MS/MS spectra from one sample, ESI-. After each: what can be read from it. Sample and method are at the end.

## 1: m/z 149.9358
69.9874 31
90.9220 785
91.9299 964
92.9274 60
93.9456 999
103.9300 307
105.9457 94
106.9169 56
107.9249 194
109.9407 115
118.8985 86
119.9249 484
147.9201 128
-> Reads as inorganic or metal-containing ion. Estimated probability 0.80. Elutes at 8.9 min. Collision energy 21.5.

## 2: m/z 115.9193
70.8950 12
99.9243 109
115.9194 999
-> Reads as inorganic or metal-containing ion. This scan alone may not settle the call. Estimated probability 0.78. Elutes at 8.9 min. Collision energy 21.5.

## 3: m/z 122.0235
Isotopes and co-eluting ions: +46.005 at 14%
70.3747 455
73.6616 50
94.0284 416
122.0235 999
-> Reads as inorganic or metal-containing ion. This scan alone may not settle the call. Estimated probability 0.78. Elutes at 8.9 min. Collision energy 21.5.

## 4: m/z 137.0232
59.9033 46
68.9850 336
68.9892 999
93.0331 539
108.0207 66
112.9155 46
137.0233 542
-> Reads as inorganic or metal-containing ion. This scan alone may not settle the call. Estimated probability 0.78. The spectrum may be mixed. Elutes at 8.9 min. Collision energy 21.5.

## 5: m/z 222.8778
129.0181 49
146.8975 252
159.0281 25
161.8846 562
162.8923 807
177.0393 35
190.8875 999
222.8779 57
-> Reads as inorganic or metal-containing ion. Estimated probability 0.80. Elutes at 8.9 min. Collision energy 21.5.

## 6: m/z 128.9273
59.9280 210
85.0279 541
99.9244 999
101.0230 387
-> Reads as inorganic or metal-containing ion. This scan alone may not settle the call. Estimated probability 0.78. The spectrum may be mixed. Elutes at 9.0 min. Collision energy 21.5.

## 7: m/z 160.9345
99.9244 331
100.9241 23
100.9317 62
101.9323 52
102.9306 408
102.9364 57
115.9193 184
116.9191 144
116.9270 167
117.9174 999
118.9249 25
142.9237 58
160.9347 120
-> Reads as inorganic or metal-containing ion. Estimated probability 0.80. The spectrum may be mixed. Elutes at 8.9 min. Collision energy 21.5.

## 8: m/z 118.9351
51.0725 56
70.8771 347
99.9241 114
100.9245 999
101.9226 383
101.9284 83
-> Reads as inorganic or metal-containing ion. This scan alone may not settle the call. Estimated probability 0.78. The spectrum may be mixed. Elutes at 8.9 min. Collision energy 21.5.

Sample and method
Organism: Solanum lycopersicum
Acquired on: Thermo Q Exactive Plus Orbitrap
Study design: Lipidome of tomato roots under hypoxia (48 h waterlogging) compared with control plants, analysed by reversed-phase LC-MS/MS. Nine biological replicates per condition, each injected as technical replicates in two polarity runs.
Method: C30 reversed phase, negative mode
Treatment: control (no waterlogging)
Extract: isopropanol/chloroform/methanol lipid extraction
Material: roots
Strain: Moneymaker
Title: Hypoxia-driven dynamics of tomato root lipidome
